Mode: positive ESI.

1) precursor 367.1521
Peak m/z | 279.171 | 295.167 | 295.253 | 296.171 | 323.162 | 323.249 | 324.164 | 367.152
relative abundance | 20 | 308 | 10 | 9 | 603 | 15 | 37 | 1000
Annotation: Best ion formula, uncertain: C20H24NaO5+. (p = 0.53). RT 153 s.
Assigned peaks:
  323.162 C19H24NaO3+ loss of CO2
  367.152 C20H24NaO5+ (precursor)

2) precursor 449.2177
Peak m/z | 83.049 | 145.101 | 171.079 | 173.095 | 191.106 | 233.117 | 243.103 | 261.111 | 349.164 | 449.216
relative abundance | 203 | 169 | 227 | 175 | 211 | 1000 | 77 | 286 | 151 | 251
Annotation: Ion C24H33O8+, likely [M+H]+ of C24H32O8; structure open. (p = 0.88). RT 157 s.
Assigned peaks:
  83.049 C5H7O+
  145.101 C11H13+
  171.079 C12H11O+
  173.095 C12H13O+
  191.106 C12H15O2+
  233.117 C14H17O3+
  261.111 C15H17O4+ loss of C9H16O4
  349.164 C19H25O6+ loss of C5H8O2
  449.216 C24H33O8+ (precursor)

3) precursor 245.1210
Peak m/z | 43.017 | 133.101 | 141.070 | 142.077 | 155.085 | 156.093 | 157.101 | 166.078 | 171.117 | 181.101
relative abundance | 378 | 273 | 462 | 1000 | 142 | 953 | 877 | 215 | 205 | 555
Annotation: Tentative formulas, best first: C12H21O3S+ (score 0.27, explains 70%). Low-mass fragments fit 171.117 C13H15+, 43.017 C2H3O+. RT 165 s.

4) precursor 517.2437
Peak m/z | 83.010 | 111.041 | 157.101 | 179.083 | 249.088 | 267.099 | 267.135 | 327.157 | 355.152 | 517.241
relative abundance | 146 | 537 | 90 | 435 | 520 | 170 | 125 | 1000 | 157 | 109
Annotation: Best ion formula, uncertain: C28H37O9+. A better scan would help confirm this. Much of the strong signal is not assigned to this ion. RT 162 s.

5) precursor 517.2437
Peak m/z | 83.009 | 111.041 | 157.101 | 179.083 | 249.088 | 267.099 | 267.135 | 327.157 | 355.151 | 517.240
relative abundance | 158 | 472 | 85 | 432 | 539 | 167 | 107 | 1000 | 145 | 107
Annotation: Best ion formula, uncertain: C28H37O9+. A better scan would help confirm this. Much of the strong signal is not assigned to this ion. RT 167 s.

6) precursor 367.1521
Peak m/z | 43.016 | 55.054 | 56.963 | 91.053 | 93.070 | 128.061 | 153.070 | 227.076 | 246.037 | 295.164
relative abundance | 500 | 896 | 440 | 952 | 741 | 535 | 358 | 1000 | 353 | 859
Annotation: Best ion formula, uncertain: C20H24NaO5+. (p = 0.75). RT 153 s.
Assigned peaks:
  55.054 C4H7+
  93.070 C7H9+
  128.061 C10H8+•
  153.070 C12H9+
  295.164 C18H24NaO2+ loss of C2O3

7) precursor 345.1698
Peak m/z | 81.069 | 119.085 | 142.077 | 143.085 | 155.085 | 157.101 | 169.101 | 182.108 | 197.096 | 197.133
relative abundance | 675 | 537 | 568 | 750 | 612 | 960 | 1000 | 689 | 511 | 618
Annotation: Reads as calcium adduct ion (CaC17H27N3O2+). (p = 0.65). RT 150 s.

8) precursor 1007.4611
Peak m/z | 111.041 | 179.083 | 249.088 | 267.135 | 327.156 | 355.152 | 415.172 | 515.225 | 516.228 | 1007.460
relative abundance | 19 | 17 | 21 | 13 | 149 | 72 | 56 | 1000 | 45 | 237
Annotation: Best ion formula, uncertain: C52H72NaO18+. (p = 0.85). RT 160 s.

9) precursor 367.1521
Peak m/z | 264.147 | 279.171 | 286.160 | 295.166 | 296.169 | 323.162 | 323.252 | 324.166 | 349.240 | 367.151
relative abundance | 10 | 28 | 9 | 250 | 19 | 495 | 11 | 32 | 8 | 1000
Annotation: Best ion formula, uncertain: C20H24NaO5+. (p = 0.53). RT 154 s.
Assigned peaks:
  279.171 C18H24NaO+ loss of C2O4
  295.166 C18H24NaO2+ loss of C2O3
  323.162 C19H24NaO3+ loss of CO2
  367.151 C20H24NaO5+ (precursor)

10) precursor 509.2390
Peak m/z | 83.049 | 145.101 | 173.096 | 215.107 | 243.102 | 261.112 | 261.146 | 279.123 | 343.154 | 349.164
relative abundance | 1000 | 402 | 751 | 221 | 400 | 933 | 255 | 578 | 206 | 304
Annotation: [M+H]+ of C26H36O10; best candidate, uncertain: Nortrilobolide, CC=C(C)C(=O)OC1CC2C(=C1C)C1OC(=O)C(C)(O)C1(O)C(OC(=O)CCC)CC2(C)OC(C)=O. (p = 0.54). RT 155 s.
Assigned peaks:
  83.049 C5H7O+
  145.101 C11H13+
  173.096 C12H13O+
  215.107 C14H15O2+
  243.102 C15H15O3+
  261.112 C15H17O4+
  279.123 C15H19O5+
  343.154 C20H23O5+ loss of C6H14O5
  349.164 C19H25O6+ loss of C7H12O4
Candidates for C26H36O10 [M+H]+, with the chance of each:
  Nortrilobolide, CC=C(C)C(=O)OC1CC2C(=C1C)C1OC(=O)C(C)(O)C1(O)C(OC(=O)CCC)CC2(C)OC(C)=O, p=54%
  none of these, p=46%

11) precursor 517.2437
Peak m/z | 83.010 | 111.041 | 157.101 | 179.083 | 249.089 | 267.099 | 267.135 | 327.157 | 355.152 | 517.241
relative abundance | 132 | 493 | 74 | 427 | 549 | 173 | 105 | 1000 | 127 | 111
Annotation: Best ion formula, uncertain: C28H37O9+. A better scan would help confirm this. RT 165 s.

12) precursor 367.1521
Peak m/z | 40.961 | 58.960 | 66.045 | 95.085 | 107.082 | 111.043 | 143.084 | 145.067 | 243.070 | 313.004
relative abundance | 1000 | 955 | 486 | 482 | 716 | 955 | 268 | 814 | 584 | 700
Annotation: Best ion formula, uncertain: C20H24NaO5+. A better scan would help confirm this. Much of the strong signal is not assigned to this ion. RT 154 s.

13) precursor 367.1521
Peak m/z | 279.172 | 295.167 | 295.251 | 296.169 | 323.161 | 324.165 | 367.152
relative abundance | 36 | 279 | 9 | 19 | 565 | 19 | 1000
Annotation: Best ion formula, uncertain: C20H24NaO5+. (p = 0.53). RT 151 s.
Assigned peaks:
  279.172 C18H24NaO+ loss of C2O4
  323.161 C19H24NaO3+ loss of CO2
  367.152 C20H24NaO5+ (precursor)

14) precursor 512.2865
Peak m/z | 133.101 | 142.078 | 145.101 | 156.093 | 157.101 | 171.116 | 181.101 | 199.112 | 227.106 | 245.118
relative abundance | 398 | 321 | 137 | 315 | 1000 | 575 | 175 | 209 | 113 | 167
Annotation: Ion C26H42NO9+, likely [M+NH4]+ of C26H38O9; structure open. (p = 0.78). RT 168 s.
Assigned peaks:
  133.101 C10H13+
  142.078 C11H10+•
  145.101 C11H13+
  156.093 C12H12+•
  157.101 C12H13+
  171.116 C13H15+
  181.101 C14H13+
  199.112 C14H15O+
  227.106 C15H15O2+
  245.118 C15H17O3+

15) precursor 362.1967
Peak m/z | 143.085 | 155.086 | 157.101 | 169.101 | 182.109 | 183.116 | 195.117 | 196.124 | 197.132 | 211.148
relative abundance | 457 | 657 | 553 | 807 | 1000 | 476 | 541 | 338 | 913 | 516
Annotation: Reads as calcium adduct ion (CaC16H34O6+). (p = 0.69). RT 149 s.

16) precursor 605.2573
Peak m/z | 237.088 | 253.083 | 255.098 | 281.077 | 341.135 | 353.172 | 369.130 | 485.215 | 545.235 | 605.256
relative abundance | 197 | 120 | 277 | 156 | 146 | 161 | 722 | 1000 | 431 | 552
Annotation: Ion C29H42NaO12+, likely [M+Na]+ of C29H42O12; structure open. (p = 0.86). RT 156 s.
Assigned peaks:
  237.088 C14H14NaO2+
  253.083 C14H14NaO3+
  255.098 C14H16NaO3+
  281.077 C15H14NaO4+
  341.135 C18H22NaO5+
  369.130 C19H22NaO6+
  545.235 C27H38NaO10+ loss of C2H4O2
  605.256 C29H42NaO12+ (precursor)

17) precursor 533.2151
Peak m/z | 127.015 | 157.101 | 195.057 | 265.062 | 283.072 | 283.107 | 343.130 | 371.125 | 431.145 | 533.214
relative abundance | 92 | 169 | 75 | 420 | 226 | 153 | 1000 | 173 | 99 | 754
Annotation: Best ion formula, uncertain: C26H38KO9+. This ion alone may not settle the call. (p = 0.70). RT 168 s.
Assigned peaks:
  127.015 C4H8KO2+
  157.101 C12H13+
  195.057 C12H12K+
  265.062 C15H14KO2+
  283.072 C15H16KO3+
  283.107 C16H20KO2+
  343.130 C18H24KO4+ loss of C8H14O5
  371.125 C19H24KO5+ loss of C7H14O4
  431.145 C21H28KO7+ loss of C5H10O2
  533.214 C26H38KO9+ (precursor)

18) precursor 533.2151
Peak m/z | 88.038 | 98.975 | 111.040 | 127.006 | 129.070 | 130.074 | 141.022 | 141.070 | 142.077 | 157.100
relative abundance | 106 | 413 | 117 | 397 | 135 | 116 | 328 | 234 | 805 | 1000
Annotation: Ion C26H38KO9+, likely [M+K]+ of C26H38O9; structure open. This ion alone may not settle the call. (p = 0.73). RT 169 s.
Assigned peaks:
  129.070 C10H9+
  141.070 C11H9+
  142.077 C11H10+•
  157.100 C12H13+

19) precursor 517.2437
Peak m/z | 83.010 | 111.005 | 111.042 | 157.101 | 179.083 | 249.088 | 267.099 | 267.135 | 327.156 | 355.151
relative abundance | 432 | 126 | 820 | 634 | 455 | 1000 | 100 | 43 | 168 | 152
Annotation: Best ion formula, uncertain: C28H37O9+. A better scan would help confirm this. Much of the strong signal is not assigned to this ion. RT 170 s.

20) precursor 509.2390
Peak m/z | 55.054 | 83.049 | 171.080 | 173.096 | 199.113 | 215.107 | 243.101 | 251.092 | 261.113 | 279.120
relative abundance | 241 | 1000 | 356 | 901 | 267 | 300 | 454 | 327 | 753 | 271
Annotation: [M+H]+ of C26H36O10; best candidate, uncertain: Nortrilobolide, CC=C(C)C(=O)OC1CC2C(=C1C)C1OC(=O)C(C)(O)C1(O)C(OC(=O)CCC)CC2(C)OC(C)=O. (p = 0.53). RT 158 s.
Assigned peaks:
  55.054 C4H7+
  83.049 C5H7O+
  171.080 C12H11O+
  173.096 C12H13O+
  199.113 C14H15O+
  215.107 C14H15O2+
  243.101 C15H15O3+
  251.092 C13H15O5+
  261.113 C15H17O4+
  279.120 C15H19O5+
Candidates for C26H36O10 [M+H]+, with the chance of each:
  Nortrilobolide, CC=C(C)C(=O)OC1CC2C(=C1C)C1OC(=O)C(C)(O)C1(O)C(OC(=O)CCC)CC2(C)OC(C)=O, p=53%
  none of these, p=47%

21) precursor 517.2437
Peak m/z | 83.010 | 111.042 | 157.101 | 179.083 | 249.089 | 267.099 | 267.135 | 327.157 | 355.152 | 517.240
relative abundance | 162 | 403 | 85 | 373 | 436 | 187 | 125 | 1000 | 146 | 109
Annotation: Best ion formula, uncertain: C28H37O9+. A better scan would help confirm this. RT 170 s.

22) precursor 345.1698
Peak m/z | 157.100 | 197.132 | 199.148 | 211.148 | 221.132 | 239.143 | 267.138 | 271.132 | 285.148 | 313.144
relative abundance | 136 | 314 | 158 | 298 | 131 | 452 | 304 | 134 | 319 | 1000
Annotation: Ion C20H25O5+, likely [M+H]+ of C20H24O5; structure open. (p = 0.71). RT 150 s.
Assigned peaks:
  157.100 C12H13+ loss of C8H12O5
  197.132 C15H17+ loss of C5H8O5
  199.148 C15H19+ loss of C5H6O5
  211.148 C16H19+ loss of C4H6O5
  221.132 C17H17+ loss of C3H8O5
  239.143 C17H19O+ loss of C3H6O4
  267.138 C18H19O2+ loss of C2H6O3
  271.132 C17H19O3+ loss of C3H6O2
  285.148 C18H21O3+ loss of C2H4O2
  313.144 C19H21O4+ loss of CH4O

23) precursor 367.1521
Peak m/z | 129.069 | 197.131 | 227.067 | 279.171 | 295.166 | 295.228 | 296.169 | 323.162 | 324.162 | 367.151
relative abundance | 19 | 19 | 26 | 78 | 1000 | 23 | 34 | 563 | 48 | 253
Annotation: Best ion formula, uncertain: C20H24NaO5+. (p = 0.53). RT 153 s.
Assigned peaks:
  279.171 C18H24NaO+ loss of C2O4
  295.166 C18H24NaO2+ loss of C2O3
  323.162 C19H24NaO3+ loss of CO2
  367.151 C20H24NaO5+ (precursor)

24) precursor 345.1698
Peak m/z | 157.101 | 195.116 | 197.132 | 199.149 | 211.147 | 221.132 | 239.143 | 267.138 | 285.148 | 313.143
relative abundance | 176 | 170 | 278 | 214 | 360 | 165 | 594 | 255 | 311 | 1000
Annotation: Best ion formula, uncertain: C20H25O5+. (p = 0.80). RT 154 s.
Assigned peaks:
  157.101 C12H13+ loss of C8H12O5
  195.116 C15H15+ loss of C5H10O5
  197.132 C15H17+ loss of C5H8O5
  199.149 C15H19+ loss of C5H6O5
  211.147 C16H19+ loss of C4H6O5
  221.132 C17H17+ loss of C3H8O5
  239.143 C17H19O+ loss of C3H6O4
  267.138 C18H19O2+ loss of C2H6O3
  285.148 C18H21O3+ loss of C2H4O2
  313.143 C19H21O4+ loss of CH4O

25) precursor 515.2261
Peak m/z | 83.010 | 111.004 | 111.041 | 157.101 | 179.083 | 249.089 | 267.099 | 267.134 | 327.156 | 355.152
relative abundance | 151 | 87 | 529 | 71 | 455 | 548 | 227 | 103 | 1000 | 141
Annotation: Best ion formula, uncertain: C26H36NaO9+. This ion alone may not settle the call. (p = 0.65). RT 160 s.
Assigned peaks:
  83.010 C2H4NaO2+
  111.004 C3H4NaO3+
  111.041 C4H8NaO2+
  157.101 C12H13+
  249.089 C15H14NaO2+
  267.099 C15H16NaO3+
  267.134 C16H20NaO2+
  327.156 C18H24NaO4+ loss of C8H12O5

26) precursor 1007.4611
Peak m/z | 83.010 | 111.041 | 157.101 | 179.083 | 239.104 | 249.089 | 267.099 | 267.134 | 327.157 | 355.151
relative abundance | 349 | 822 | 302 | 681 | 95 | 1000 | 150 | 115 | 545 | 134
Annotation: Best ion formula, uncertain: C52H72NaO18+. A better scan would help confirm this. (p = 0.84). RT 161 s.
Assigned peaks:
  83.010 C2H4NaO2+
  111.041 C4H8NaO2+
  157.101 C12H13+
  239.104 C14H16NaO2+
  249.089 C15H14NaO2+
  267.134 C16H20NaO2+
  355.151 C19H24NaO5+

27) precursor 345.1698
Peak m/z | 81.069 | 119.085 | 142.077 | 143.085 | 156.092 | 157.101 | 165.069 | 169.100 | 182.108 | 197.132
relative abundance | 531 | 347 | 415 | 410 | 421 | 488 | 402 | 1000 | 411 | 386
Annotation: Reads as calcium adduct ion (CaC17H27N3O2+). (p = 0.65). RT 154 s.

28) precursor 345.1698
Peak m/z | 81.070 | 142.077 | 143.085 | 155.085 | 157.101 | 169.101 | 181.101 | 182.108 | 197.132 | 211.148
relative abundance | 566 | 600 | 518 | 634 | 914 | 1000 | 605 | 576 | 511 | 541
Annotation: Reads as calcium adduct ion (CaC17H27N3O2+). (p = 0.65). RT 151 s.

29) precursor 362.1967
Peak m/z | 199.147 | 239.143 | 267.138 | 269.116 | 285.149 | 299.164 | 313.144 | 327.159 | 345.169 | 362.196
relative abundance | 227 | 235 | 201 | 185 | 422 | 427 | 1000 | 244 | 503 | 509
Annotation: Reads as calcium adduct ion (CaC16H34O6+). (p = 0.81). RT 153 s.

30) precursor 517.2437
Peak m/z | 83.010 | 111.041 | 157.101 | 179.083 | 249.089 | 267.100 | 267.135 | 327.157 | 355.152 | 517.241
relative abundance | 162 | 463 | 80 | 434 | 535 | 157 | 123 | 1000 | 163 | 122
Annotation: Best ion formula, uncertain: C28H37O9+. A better scan would help confirm this. (p = 0.68). RT 169 s.
Assigned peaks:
  157.101 C12H13+
  249.089 C17H13O2+
  267.100 C17H15O3+
  327.157 C20H23O4+ loss of C8H14O5
  355.152 C21H23O5+ loss of C7H14O4
  517.241 C28H37O9+ (precursor)

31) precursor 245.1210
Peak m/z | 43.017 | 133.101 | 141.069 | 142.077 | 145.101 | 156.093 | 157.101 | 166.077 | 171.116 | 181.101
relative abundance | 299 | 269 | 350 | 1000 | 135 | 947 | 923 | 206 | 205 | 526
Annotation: Tentative formulas, best first: C12H21O3S+ (score 0.32, explains 71%). Low-mass fragments fit 43.017 C2H3O+. RT 167 s.

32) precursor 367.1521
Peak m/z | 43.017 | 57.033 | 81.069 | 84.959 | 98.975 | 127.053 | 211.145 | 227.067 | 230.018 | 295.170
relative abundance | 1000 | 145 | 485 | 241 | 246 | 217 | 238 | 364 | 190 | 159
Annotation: Best ion formula, uncertain: C20H24NaO5+. A better scan would help confirm this. (p = 0.76). RT 151 s.
Assigned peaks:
  43.017 C2H3O+
  57.033 C3H5O+
  81.069 C6H9+
  227.067 C12H12NaO3+ loss of C8H12O2
  230.018 C10H7NaO5+•

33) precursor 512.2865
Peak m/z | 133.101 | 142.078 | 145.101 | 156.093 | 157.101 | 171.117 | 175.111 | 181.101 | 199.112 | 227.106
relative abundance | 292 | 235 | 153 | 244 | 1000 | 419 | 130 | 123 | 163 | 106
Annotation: Ion C26H42NO9+, likely [M+NH4]+ of C26H38O9; structure open. (p = 0.78). RT 164 s.
Assigned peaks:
  133.101 C10H13+
  142.078 C11H10+•
  145.101 C11H13+
  156.093 C12H12+•
  157.101 C12H13+
  171.117 C13H15+
  175.111 C12H15O+
  181.101 C14H13+
  199.112 C14H15O+
  227.106 C15H15O2+

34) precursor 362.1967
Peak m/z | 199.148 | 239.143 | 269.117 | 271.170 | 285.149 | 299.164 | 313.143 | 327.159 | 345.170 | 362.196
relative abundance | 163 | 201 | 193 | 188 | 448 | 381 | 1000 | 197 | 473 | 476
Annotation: Reads as calcium adduct ion (CaC16H34O6+). (p = 0.81). RT 151 s.

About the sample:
Organism: Thapsia garganica
Preparation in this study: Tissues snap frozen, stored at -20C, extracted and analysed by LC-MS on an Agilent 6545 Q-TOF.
Project: Thapsia Chemical Defense
Accession: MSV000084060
